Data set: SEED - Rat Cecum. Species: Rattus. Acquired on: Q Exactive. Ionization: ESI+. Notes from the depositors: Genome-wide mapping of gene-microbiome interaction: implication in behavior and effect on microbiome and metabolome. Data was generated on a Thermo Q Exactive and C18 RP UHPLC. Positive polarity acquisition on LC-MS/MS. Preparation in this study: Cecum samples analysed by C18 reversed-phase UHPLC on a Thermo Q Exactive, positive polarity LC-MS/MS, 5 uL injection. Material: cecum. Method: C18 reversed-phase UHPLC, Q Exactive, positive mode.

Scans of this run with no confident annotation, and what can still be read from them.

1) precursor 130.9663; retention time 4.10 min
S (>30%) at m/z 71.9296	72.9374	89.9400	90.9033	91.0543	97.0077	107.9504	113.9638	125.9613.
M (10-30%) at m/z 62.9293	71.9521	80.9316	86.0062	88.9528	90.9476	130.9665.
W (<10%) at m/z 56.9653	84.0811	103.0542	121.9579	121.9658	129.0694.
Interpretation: Reads as inorganic or metal-containing ion. Confidence 0.80.

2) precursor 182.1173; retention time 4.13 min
S (>30%) at m/z 122.0964 [C8H12N+].
M (10-30%) at m/z 118.9673	182.1176 [precursor].
W (<10%) at m/z 140.0681	140.9507.
Interpretation: C10H16NO2+; most likely C10H15NO2 as [M+H]+. No structure assigned. Confidence 0.87.

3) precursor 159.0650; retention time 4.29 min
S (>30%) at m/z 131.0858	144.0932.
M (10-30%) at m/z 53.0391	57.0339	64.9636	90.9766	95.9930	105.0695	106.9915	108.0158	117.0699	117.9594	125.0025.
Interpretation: Best ion formula, uncertain: C7H11O4+. A better scan would help confirm this.

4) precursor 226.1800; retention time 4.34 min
S (>30%) at m/z 180.1750 [C12H22N+]	226.1804 [precursor].
M (10-30%) at m/z 95.0855 [C7H11+]	107.0857 [C8H11+]	163.1483 [C12H19+].
W (<10%) at m/z 55.0547 [C4H7+]	81.0698 [C6H9+]	83.0855 [C6H11+]	88.1060	89.9560	90.9769	121.1010 [C9H13+]	122.1515	126.0548 [C6H8NO2+]	173.9838	198.1837	208.1708.
Interpretation: Ion formula C13H24NO2+; adduct and structure open. A better scan would help confirm this. Confidence 0.98.

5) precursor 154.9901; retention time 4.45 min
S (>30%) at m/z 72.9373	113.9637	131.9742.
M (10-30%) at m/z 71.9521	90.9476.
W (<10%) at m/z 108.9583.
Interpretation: Reads as inorganic or metal-containing ion. Confidence 0.80.

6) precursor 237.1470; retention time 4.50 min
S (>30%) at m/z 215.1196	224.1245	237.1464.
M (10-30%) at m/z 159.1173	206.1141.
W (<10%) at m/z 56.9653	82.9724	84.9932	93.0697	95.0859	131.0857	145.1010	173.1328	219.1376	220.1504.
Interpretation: Mass differences fit H2O to 219.1376. Fragments with one fitting formula: 173.1328 C13H17+, 159.1173 C12H15+, 145.1010 C11H13+, 131.0857 C10H11+, 95.0859 C7H11+, 93.0697 C7H9+. No formula scored well. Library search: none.

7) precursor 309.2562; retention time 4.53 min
S (>30%) at m/z 309.2561 [precursor].
M (10-30%) at m/z 161.1328 [C12H17+].
W (<10%) at m/z 65.9351	75.9273	93.0704 [C7H9+]	102.1262	113.9535	145.1009 [C11H13+]	147.1167 [C11H15+]	159.1171 [C12H15+]	199.1486 [C15H19+]	253.1977	287.1168	296.7811.
Interpretation: Best ion formula, uncertain: C23H33+. Another ion of the same compound would help confirm this. Confidence 0.62.

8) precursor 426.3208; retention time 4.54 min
S (>30%) at m/z 355.2627 [C24H35O2+].
M (10-30%) at m/z 133.1012 [C10H13+]	145.1010 [C11H13+]	159.1169 [C12H15+]	161.1320 [C12H17+]	173.1322 [C13H17+]	187.1479 [C14H19+]	337.2519 [C24H33O+]	356.2666	373.2746 [C24H37O3+].
W (<10%) at m/z 81.0698 [C6H9+]	95.0855 [C7H11+]	107.0855 [C8H11+]	109.1012 [C8H13+]	119.0853 [C9H11+]	121.1012 [C9H13+]	147.1169 [C11H15+]	175.1477 [C13H19+]	177.1277 [C12H17O+]	199.1483 [C15H19+]	201.1641 [C15H21+]	319.2430.
Interpretation: [M+NH4]+ of C24H40O5, probably Muricholic acid, CC(CCC(=O)O)C1CCC2C3C(O)C(O)C4CC(O)CCC4(C)C3CCC12C. Class: Steroids and steroid derivatives. Confidence 0.72.
Ranked candidates for C24H40O5 [M+NH4]+: 72% Muricholic acid, CC(CCC(=O)O)C1CCC2C3C(O)C(O)C4CC(O)CCC4(C)C3CCC12C; 5% CC(CCC(=O)O)C1CCC2C3C(O)CC4CC(O)CCC4(C)C3C(O)CC12C; 23% something else

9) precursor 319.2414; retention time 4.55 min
S (>30%) at m/z 319.2419 [precursor].
M (10-30%) at m/z 223.1486 [C17H19+].
W (<10%) at m/z 52.9830	81.0702 [C6H9+]	91.9129	95.0854 [C7H11+]	107.0857 [C8H11+]	109.1013 [C8H13+]	119.0863 [C9H11+]	143.0859 [C11H11+]	159.1170 [C12H15+]	167.0074	173.1320 [C13H17+]	176.9756	249.1640 [C19H21+]	258.1538	263.1826.
Interpretation: Best ion formula, uncertain: C24H31+. A better scan would help confirm this. Confidence 0.71.

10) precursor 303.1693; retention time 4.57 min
S (>30%) at m/z 243.1490 [C15H19N2O+]	303.1697 [precursor].
M (10-30%) at m/z 180.1017 [C10H14NO2+].
W (<10%) at m/z 67.9401	124.0759 [C7H10NO+]	148.0762 [C9H10NO+]	166.0862 [C9H12NO2+]	185.1842	190.2247	282.1864	288.6963.
Interpretation: C17H23N2O3+; most likely C17H22N2O3 as [M+H]+. No structure assigned. A better scan would help confirm this. Confidence 0.78.
Ranked candidates for C17H22N2O3 [M+H]+: 15% CCC1=C(C)C(=O)NC1=Cc1[nH]c(C)c(CCC(=O)O)c1C; 3% CCC1=C(CC)C(=Cc2[nH]cc(CCC(=O)O)c2C)NC1=O; 82% something else

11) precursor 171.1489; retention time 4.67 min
S (>30%) at m/z 72.0446 [C3H6NO+]	89.0708 [C3H9N2O+]	148.9784	171.1489 [precursor].
M (10-30%) at m/z 83.0858 [C6H11+]	130.9666	143.0855	148.9681	156.0935.
W (<10%) at m/z 55.0548 [C4H7+]	72.9374	88.9524	89.9401	91.9112	97.0076	107.9501	121.9577	125.9610	129.0700	130.0078	130.9579	148.0181.
Interpretation: C9H19N2O+; most likely C9H18N2O as [M+H]+. No structure assigned. Confidence 0.89.
Ranked candidates for C9H18N2O [M+H]+: 50% 3-Cyclohexyl-1,1-dimethylurea, CN(C)C(=O)NC1CCCCC1; 50% something else

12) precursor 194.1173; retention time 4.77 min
S (>30%) at m/z 135.0439 [C8H7O2+]	194.1173 [precursor].
M (10-30%) at m/z 57.0703 [C4H9+]	58.0655 [C3H8N+]	71.9521	95.0855 [C7H11+]	109.1011 [C8H13+]	111.0802 [C7H11O+]	130.9893	149.1323	167.1431.
W (<10%) at m/z 93.0698	107.0856 [C8H11+]	111.9682	112.9783	119.0850	125.0960 [C8H13O+]	133.1010	137.0960 [C9H13O+]	139.0752 [C8H11O2+]	148.9767	175.1481.
Interpretation: C11H16NO2+; most likely C11H16NO2 as [M]+. No structure assigned. Confidence 0.80.
Ranked candidates for C11H16NO2 [M]+: 46% (4-carboxyphenyl)methyl-trimethylazanium, C[N+](C)(C)Cc1ccc(C(=O)O)cc1; 54% something else

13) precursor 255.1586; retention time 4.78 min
S (>30%) at m/z 195.1377 [C12H19O2+].
M (10-30%) at m/z 109.1012 [C8H13+]	149.1327 [C11H17+]	151.1482 [C11H19+]	196.1415.
W (<10%) at m/z 57.0703	95.0856 [C7H11+]	107.0854 [C8H11+]	125.0961 [C8H13O+]	135.0807 [C9H11O+]	135.1173	137.0963	139.0749 [C8H11O2+]	153.0909	167.1430 [C11H19O+]	176.9386	191.1431 [C13H19O+]	193.1582	232.9279	250.9381	255.1592 [precursor].
Interpretation: C14H23O4+; most likely C14H22O4 as [M+H]+. No structure assigned. Confidence 0.90.

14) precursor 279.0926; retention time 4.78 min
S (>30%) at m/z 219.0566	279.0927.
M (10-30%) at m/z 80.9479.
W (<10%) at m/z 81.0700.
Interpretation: Best ion formula, uncertain: C18H16OP+. A better scan would help confirm this.

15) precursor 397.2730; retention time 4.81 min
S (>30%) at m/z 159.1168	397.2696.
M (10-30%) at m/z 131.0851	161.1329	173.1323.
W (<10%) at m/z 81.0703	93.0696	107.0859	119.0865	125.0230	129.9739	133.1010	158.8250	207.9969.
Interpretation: Candidate ion formulas, none certain: C26H37O3+ 0.87. Under C26H37O3+: peaks explained: 173.1323 C13H17+, 161.1329 C12H17+, 159.1168 C12H15+, 133.1010 C10H13+, 131.0851 C10H11+, 125.0230 C6H5O3+, 107.0859 C8H11+, 93.0696 C7H9+, 81.0703 C6H9+. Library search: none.
